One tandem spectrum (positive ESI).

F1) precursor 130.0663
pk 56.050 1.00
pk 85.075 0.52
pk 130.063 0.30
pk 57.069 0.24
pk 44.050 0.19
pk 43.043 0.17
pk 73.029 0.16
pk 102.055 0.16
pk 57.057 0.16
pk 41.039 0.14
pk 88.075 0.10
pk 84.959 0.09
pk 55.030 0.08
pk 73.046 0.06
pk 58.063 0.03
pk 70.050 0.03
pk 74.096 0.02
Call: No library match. No confident formula. Small ions: 57.069 C4H9+. Retention 63.3 min.

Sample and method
Source: Homo sapiens
Acquired on: 6545 Q-TOF LC/MS
Dose: 10 uL injection
Project: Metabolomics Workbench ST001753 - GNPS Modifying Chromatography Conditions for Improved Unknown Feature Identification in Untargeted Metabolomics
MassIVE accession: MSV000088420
